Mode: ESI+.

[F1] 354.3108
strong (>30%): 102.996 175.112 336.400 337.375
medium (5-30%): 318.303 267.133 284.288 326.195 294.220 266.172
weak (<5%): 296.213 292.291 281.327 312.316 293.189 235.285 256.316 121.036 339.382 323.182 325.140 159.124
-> Likely siloxane background ion. A better scan would help confirm this. It comes off at 920 s.

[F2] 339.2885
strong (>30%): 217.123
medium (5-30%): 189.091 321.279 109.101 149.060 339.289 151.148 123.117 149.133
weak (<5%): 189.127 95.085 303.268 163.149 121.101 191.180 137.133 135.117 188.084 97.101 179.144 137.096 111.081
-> Composition C21H39O3+; not identified further. Much of the strong signal is not assigned to this ion. It comes off at 926 s.

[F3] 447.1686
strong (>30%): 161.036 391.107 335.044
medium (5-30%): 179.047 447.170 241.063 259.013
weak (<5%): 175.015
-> Precursor loses C4H8 to 391.107. Ranked ion formulas (unconfirmed): C20H33O7P2+ 0.33. It comes off at 931 s.

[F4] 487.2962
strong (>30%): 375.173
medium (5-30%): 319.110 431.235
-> [M+H]+ of C29H43O4P; best candidate, uncertain: CC(C)(C)c1cc2c(c(C(C)(C)C)c1)OP(=O)(O)Oc1c(cc(C(C)(C)C)cc1C(C)(C)C)C2. Class: Organic phosphoric acids and derivatives. It comes off at 938 s.
Peak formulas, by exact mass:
  319.110 C17H20O4P+
  375.173 C21H28O4P+
  431.235 C25H36O4P+
Ranked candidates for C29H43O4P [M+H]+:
  CC(C)(C)c1cc2c(c(C(C)(C)C)c1)OP(=O)(O)Oc1c(cc(C(C)(C)C)cc1C(C)(C)C)C2, p=54%
  CC(C)(C)c1ccc2c(C(C)(C)C)c1Cc1c(C(C)(C)C)ccc(c1C(C)(C)C)OP(=O)(O)O2, p=4%
  COP1(=O)Oc2c(cc(C(C)(C)C)cc2C(C)(C)C)-c2cc(C(C)(C)C)cc(C(C)(C)C)c2O1, p=4%
  CC(C)(C)c1cc2c(c(C(C)(C)C)c1)Cc1c(cc(C(C)(C)C)cc1C(C)(C)C)OP(=O)(O)O2, p=4%
  something else, p=34%

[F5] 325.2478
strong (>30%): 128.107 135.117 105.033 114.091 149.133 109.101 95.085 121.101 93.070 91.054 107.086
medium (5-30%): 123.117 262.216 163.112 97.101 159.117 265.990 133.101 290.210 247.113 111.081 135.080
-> Tentative composition C18H33N2O3+. A better scan would help confirm this. It comes off at 941 s.
Peak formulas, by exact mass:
  91.054 C7H7+
  93.070 C7H9+
  95.085 C7H11+
  97.101 C7H13+
  105.033 C7H5O+
  107.086 C8H11+
  109.101 C8H13+
  111.081 C7H11O+
  114.091 C6H12NO+
  121.101 C9H13+
  123.117 C9H15+
  128.107 C7H14NO+
  133.101 C10H13+
  135.080 C9H11O+
  135.117 C10H15+
  149.133 C11H17+
  159.117 C12H15+
  163.112 C11H15O+
  262.216 C17H28NO+

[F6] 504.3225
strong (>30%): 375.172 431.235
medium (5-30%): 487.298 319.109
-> Tentative composition C29H47NO4P+. It comes off at 945 s.
Peak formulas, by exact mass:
  319.109 C17H20O4P+
  375.172 C21H28O4P+
  431.235 C25H36O4P+
  487.298 C29H44O4P+
Ranked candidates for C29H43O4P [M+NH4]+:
  CC(C)(C)c1cc2c(c(C(C)(C)C)c1)OP(=O)(O)Oc1c(cc(C(C)(C)C)cc1C(C)(C)C)C2, p=47%
  something else, p=53%

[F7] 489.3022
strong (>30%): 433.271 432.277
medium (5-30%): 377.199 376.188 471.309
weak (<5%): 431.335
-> Tentative composition C29H44O4P+. The selected precursor is its M+2 isotope peak. It comes off at 947 s.

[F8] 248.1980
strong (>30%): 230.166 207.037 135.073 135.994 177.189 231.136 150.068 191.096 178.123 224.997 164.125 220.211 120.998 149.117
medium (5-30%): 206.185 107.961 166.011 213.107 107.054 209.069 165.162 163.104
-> Tentative composition C14H27NNaO+. This ion alone may not settle the call. Much of the strong signal is not assigned to this ion. It comes off at 948 s.

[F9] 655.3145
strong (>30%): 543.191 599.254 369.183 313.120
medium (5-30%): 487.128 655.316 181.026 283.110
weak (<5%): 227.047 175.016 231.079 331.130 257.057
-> Precursor loses C4H8 to 599.254. Ranked ion formulas (unconfirmed): C40H44N2NaO5+ 0.18. It comes off at 949 s.

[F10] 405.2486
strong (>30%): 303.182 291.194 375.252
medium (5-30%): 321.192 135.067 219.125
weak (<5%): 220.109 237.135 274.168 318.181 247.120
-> Small ions: 135.067 C6H7N4+. Ranked ion formulas (unconfirmed): C21H33N4O4+ 0.37. It comes off at 957 s.

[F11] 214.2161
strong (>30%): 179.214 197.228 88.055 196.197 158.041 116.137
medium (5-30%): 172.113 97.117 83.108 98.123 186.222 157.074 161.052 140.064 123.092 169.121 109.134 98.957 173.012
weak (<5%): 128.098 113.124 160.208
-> Tentative composition C13H28NO+. A better scan would help confirm this. Much of the strong signal is not assigned to this ion. It comes off at 962 s.

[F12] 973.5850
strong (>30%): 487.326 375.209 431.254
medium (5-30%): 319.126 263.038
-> Tentative composition C58H87O8P2+. A better scan would help confirm this. It comes off at 963 s.
Peak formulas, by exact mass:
  375.209 C22H32O3P+
Ranked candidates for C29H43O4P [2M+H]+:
  CC(C)(C)c1cc2c(c(C(C)(C)C)c1)OP(=O)(O)Oc1c(cc(C(C)(C)C)cc1C(C)(C)C)C2, p=30%
  something else, p=70%

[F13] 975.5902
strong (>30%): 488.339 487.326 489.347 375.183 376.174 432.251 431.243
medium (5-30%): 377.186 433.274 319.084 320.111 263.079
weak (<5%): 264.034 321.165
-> Tentative composition C58H87O8P2+. The selected precursor is its M+2 isotope peak. It comes off at 969 s.

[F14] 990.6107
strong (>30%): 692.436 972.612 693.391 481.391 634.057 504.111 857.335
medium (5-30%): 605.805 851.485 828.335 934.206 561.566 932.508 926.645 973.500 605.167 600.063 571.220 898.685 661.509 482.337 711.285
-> Tentative composition C58H90NO8P2+. This ion alone may not settle the call. It comes off at 972 s.

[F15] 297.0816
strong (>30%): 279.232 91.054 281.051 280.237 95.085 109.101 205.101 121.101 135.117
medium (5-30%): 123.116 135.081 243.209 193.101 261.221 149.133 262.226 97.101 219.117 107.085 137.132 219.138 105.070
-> Small ions: 135.117 C10H15+, 95.085 C7H11+, 91.054 C7H7+. Commonly read as 91.054 (benzyl or tropylium), though other structures fit. It comes off at 989 s.

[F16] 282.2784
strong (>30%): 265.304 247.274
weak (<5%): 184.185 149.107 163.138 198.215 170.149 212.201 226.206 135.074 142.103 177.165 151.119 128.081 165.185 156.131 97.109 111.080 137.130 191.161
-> Tentative composition C18H36NO+. Much of the strong signal is not assigned to this ion. It comes off at 993 s.

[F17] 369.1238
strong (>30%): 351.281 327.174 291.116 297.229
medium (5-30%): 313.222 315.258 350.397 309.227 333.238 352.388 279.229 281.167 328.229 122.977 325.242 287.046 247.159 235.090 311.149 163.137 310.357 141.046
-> Tentative composition C21H22O4P+. A better scan would help confirm this. It comes off at 997 s.

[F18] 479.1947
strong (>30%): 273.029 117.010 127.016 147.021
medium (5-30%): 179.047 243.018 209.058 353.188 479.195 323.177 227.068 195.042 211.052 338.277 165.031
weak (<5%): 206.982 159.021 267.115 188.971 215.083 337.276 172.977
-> Ion C21H37O8P2+, likely [M+H]+ of C21H36O8P2; structure open. It comes off at 999 s.
Peak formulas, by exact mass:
  127.016 C2H8O4P+
  147.021 C5H8O3P+
  165.031 C5H10O4P+
  179.047 C6H12O4P+
  195.042 C6H12O5P+
  206.982 C2H9O7P2+
  209.058 C7H14O5P+
  211.052 C10H12O3P+
  243.018 C6H13O6P2+
  273.029 C7H15O7P2+
  323.177 C18H28O3P+
  353.188 C19H30O4P+
  479.195 C21H37O8P2+ (precursor)
Ranked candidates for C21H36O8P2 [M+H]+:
  COP(=O)(OC)OCC1(CO)COP(Oc2ccc(C(C)(C)C)cc2C(C)(C)C)OC1 (in silico), p=13%
  something else, p=87%

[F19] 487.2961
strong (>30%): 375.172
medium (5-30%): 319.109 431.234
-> [M+H]+ of C29H43O4P; best candidate, uncertain: CC(C)(C)c1cc2c(c(C(C)(C)C)c1)OP(=O)(O)Oc1c(cc(C(C)(C)C)cc1C(C)(C)C)C2. Class: Organic phosphoric acids and derivatives. It comes off at 1001 s.
Peak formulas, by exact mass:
  319.109 C17H20O4P+
  375.172 C21H28O4P+
  431.234 C25H36O4P+
Ranked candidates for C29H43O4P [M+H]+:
  CC(C)(C)c1cc2c(c(C(C)(C)C)c1)OP(=O)(O)Oc1c(cc(C(C)(C)C)cc1C(C)(C)C)C2, p=53%
  CC(C)(C)c1ccc2c(C(C)(C)C)c1Cc1c(C(C)(C)C)ccc(c1C(C)(C)C)OP(=O)(O)O2, p=4%
  COP1(=O)Oc2c(cc(C(C)(C)C)cc2C(C)(C)C)-c2cc(C(C)(C)C)cc(C(C)(C)C)c2O1, p=4%
  CC(C)(C)c1cc2c(c(C(C)(C)C)c1)Cc1c(cc(C(C)(C)C)cc1C(C)(C)C)OP(=O)(O)O2, p=4%
  something else, p=35%

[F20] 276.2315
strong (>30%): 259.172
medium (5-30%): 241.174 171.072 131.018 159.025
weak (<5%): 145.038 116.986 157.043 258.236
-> Composition C18H30NO+; not identified further. A better scan would help confirm this. Much of the strong signal is not assigned to this ion. It comes off at 1005 s.

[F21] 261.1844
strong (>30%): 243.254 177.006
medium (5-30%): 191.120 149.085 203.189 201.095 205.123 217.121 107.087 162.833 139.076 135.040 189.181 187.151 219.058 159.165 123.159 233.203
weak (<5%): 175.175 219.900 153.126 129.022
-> Composition C17H25O2+; not identified further. A better scan would help confirm this. Much of the strong signal is not assigned to this ion. It comes off at 1006 s.

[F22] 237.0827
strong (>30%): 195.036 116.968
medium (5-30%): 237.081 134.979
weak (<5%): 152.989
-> Likely calcium adduct ion: CaC8H21O3S+. It comes off at 1008 s.

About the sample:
Sample origin: Homo sapiens
MS platform: LTQ Orbitrap Velos
Sample metadata: time: 12 hours; material: Calu-3 2B4 cells; method: lipidomics, positive mode; treatment: icMERS-CoV infection
Study: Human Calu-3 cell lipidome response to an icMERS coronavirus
